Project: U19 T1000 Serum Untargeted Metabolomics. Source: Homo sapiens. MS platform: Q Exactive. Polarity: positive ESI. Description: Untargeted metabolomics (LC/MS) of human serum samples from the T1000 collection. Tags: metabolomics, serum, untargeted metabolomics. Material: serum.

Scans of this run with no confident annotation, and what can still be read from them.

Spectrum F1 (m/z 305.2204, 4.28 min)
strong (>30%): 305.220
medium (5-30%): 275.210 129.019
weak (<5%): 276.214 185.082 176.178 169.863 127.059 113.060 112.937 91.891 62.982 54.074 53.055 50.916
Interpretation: C16H30N2NaO2+; most likely C16H30N2O2 as [M+Na]+. No structure assigned. Another ion of the same compound would help confirm this. (p = 0.80).
Annotated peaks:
  113.060 = C6H9O2+
  275.210 = C15H28N2NaO+
  305.220 = C16H30N2NaO2+ (precursor)

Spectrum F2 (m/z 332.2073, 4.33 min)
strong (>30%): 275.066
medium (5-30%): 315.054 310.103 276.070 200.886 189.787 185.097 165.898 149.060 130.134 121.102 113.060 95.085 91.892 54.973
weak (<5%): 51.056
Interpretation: Small ions: 130.134 C6H16N3+, 121.102 C9H13+, 113.060 C6H9O2+, 95.085 C7H11+.

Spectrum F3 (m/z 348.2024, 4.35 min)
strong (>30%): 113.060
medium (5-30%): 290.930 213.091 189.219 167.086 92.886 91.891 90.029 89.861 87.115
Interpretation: [M+NH4]+ of C16H26O7; best candidate, uncertain: Tetraethylene glycol dimethacrylate, C=C(C)C(=O)OCCOCCOCCOCCOC(=O)C(=C)C. (p = 0.70).
Ranked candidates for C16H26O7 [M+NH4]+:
  Tetraethylene glycol dimethacrylate, C=C(C)C(=O)OCCOCCOCCOCCOC(=O)C(=C)C: 0.70
  not listed: 0.30
Annotated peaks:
  113.060 = C6H9O2+
  167.086 = C13H11+

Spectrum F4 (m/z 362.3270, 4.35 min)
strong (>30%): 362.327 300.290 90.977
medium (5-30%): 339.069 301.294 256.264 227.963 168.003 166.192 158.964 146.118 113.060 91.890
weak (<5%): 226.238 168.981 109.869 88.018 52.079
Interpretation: Ion formula probably C20H44NO4+.

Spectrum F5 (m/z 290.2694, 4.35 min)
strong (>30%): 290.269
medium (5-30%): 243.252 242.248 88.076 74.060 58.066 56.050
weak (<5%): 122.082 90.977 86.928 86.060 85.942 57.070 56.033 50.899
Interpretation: C16H36NO3+; most likely C16H35NO3 as [M+H]+. No structure assigned. (p = 0.89).
Ranked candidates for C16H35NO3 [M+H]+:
  N,N-bis(2-hydroxyethyl)dodecan-1-amine oxide, CCCCCCCCCCCC[N+]([O-])(CCO)CCO: 0.49
  not listed: 0.51
Annotated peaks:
  56.050 = C3H6N+
  57.070 = C4H9+
  58.066 = C3H8N+
  74.060 = C3H8NO+
  86.060 = C4H8NO+
  88.076 = C4H10NO+
  122.082 = C4H12NO3+
  242.248 = C15H32NO+
  290.269 = C16H36NO3+ (precursor)

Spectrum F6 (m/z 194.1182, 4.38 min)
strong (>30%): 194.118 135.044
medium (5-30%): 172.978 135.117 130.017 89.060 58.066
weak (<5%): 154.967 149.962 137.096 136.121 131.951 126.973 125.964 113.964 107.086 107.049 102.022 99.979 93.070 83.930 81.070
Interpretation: Ion formula probably C11H16NO2+. (p = 0.62).
Ranked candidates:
  (3-carboxyphenyl)methyl-trimethylazanium, C[N+](C)(C)Cc1cccc(C(=O)O)c1 as [M]+: 0.34
  (4-carboxyphenyl)methyl-trimethylazanium, C[N+](C)(C)Cc1ccc(C(=O)O)cc1 as [M]+: 0.12
  1,3-Benzodioxolylbutanamine, CCC(N)Cc1ccc2c(c1)OCO2 as [M+H]+: 0.05
  not listed: 0.49
Annotated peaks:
  58.066 = C3H8N+
  93.070 = C7H9+
  107.049 = C7H7O+
  135.044 = C8H7O2+
  135.117 = C10H15+
  194.118 = C11H16NO2+ (precursor)

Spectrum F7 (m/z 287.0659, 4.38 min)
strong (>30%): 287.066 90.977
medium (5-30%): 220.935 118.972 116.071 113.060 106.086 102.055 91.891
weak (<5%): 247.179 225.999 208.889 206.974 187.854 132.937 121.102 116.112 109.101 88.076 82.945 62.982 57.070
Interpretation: Small ions: 116.071 C5H10NO2+, 113.060 C6H9O2+, 106.086 C4H12NO2+, 102.055 C4H8NO2+.

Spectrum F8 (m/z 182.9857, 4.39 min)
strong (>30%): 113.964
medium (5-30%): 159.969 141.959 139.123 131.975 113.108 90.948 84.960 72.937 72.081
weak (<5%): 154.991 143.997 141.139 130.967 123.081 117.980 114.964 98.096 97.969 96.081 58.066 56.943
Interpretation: Likely inorganic or metal-containing ion. (p = 0.80)

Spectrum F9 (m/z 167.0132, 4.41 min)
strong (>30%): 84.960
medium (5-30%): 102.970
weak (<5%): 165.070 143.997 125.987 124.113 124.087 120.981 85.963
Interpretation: Likely inorganic or metal-containing ion. (p = 0.80)

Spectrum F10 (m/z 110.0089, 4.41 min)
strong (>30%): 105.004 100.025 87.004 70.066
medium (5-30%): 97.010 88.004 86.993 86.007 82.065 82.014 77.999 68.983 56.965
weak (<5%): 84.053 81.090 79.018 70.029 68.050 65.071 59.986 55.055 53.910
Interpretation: Likely magnesium adduct ion: MgC3H4NO2+. (p = 0.78)

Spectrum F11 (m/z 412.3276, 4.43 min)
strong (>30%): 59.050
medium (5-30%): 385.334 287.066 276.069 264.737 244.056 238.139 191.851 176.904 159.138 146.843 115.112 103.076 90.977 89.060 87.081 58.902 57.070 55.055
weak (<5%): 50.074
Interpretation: C20H46NO7+; most likely C20H42O7 as [M+NH4]+. No structure assigned. Likely class: Organooxygen compounds. A better scan would help confirm this. (p = 0.91).
Annotated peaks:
  55.055 = C4H7+
  57.070 = C4H9+
  59.050 = C3H7O+
  87.081 = C5H11O+
  89.060 = C4H9O2+
  103.076 = C5H11O2+
  115.112 = C7H15O+
  159.138 = C9H19O2+

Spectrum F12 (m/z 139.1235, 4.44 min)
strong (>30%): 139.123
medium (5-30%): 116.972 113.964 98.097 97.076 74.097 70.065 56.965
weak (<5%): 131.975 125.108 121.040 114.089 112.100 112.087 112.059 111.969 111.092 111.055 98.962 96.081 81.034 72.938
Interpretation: Ion formula probably C8H15N2+. A better scan would help confirm this. (p = 0.72).
Annotated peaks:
  70.065 = C4H8N+
  74.097 = C4H12N+
  96.081 = C6H10N+
  97.076 = C5H9N2+
  98.097 = C6H12N+
  111.092 = C6H11N2+
  125.108 = C7H13N2+
  139.123 = C8H15N2+ (precursor)

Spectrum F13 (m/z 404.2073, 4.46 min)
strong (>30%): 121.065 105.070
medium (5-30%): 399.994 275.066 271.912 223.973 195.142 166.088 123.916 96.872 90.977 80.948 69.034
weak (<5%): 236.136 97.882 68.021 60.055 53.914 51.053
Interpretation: Ion formula probably C22H30NO6+. Another ion of the same compound would help confirm this. (p = 0.84).
Annotated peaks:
  69.034 = C4H5O+
  105.070 = C8H9+
  121.065 = C8H9O+
  166.088 = C9H12NO2+

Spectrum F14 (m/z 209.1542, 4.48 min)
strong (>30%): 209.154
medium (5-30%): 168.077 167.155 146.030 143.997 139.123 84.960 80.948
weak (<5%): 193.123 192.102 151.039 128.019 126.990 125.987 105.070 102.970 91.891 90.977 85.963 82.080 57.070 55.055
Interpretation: Ion formula probably C13H21O2+. Another ion of the same compound would help confirm this.

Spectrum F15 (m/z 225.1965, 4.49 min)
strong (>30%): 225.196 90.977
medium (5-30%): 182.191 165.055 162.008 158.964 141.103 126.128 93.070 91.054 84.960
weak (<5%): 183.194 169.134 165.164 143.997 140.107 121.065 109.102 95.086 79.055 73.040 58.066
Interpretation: Ion formula C13H25N2O+; adduct and structure open. A better scan would help confirm this.

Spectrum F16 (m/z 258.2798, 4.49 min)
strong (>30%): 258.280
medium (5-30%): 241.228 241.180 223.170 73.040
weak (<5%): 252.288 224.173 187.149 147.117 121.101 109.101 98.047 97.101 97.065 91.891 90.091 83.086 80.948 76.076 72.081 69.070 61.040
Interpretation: Ion formula probably C16H36NO+. A better scan would help confirm this.

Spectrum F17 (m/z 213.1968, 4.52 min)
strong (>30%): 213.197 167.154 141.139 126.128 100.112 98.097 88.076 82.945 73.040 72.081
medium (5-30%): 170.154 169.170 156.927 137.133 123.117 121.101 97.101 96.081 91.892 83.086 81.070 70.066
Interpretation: Losses from the precursor: C2H6O to 167.154. Candidate ion formulas, none certain: C12H25N2O+ 0.77. The first would be C12H24N2O as [M+H]+. If C12H25N2O+: fragment formulas: 170.154 C10H20NO+, 169.170 C10H21N2+, 167.154 C10H19N2+, 141.139 C8H17N2+, 137.133 C10H17+, 126.128 C8H16N+, 123.117 C9H15+, 121.101 C9H13+, 100.112 C6H14N+, 98.097 C6H12N+, 97.101 C7H13+, 96.081 C6H10N+, 88.076 C4H10NO+, 83.086 C6H11+, 81.070 C6H9+, 73.040 C2H5N2O+, 72.081 C4H10N+, 70.066 C4H8N+.

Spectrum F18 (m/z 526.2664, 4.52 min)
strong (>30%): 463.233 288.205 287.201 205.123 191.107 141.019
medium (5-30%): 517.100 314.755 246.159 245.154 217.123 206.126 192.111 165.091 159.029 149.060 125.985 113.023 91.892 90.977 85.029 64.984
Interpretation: C26H40NO10+; most likely C26H36O10 as [M+NH4]+. No structure assigned. Likely class: Prenol lipids. (p = 0.86).
Annotated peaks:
  85.029 = C4H5O2+
  113.023 = C5H5O3+
  141.019 = C6H5O4+
  149.060 = C9H9O2+
  159.029 = C6H7O5+
  165.091 = C10H13O2+
  191.107 = C12H15O2+
  205.123 = C13H17O2+
  217.123 = C14H17O2+
  245.154 = C16H21O2+
  287.201 = C19H27O2+
  463.233 = C25H35O8+

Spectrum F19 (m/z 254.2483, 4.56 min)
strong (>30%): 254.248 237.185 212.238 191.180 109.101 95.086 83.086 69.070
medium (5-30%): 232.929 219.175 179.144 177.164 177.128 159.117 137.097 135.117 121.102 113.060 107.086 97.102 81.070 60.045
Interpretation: Ion formula C16H32NO+; adduct and structure open. (p = 1.00).
Annotated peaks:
  60.045 = C2H6NO+
  69.070 = C5H9+
  81.070 = C6H9+
  83.086 = C6H11+
  95.086 = C7H11+
  97.102 = C7H13+
  107.086 = C8H11+
  109.101 = C8H13+
  121.102 = C9H13+
  135.117 = C10H15+
  137.097 = C9H13O+
  177.164 = C13H21+
  191.180 = C14H23+
  212.238 = C14H30N+
  254.248 = C16H32NO+ (precursor)

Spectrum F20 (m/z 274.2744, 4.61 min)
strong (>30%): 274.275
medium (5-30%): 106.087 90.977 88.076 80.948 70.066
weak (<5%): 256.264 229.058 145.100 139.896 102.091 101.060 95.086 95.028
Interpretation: Ion formula C16H36NO2+; adduct and structure open. (p = 0.95).
Annotated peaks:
  95.086 = C7H11+
  101.060 = C5H9O2+
  256.264 = C16H34NO+
  274.275 = C16H36NO2+ (precursor)

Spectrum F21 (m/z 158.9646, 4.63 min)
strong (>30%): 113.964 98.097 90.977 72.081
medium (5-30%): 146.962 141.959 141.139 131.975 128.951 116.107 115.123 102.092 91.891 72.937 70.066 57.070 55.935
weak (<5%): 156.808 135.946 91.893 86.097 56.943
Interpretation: Likely inorganic or metal-containing ion. A better scan would help confirm this. (p = 0.78)

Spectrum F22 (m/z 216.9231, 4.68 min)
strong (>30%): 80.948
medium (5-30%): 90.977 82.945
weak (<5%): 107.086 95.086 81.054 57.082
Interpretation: Likely salt cluster ion: C2O2ClF3Na3+. (p = 0.97)
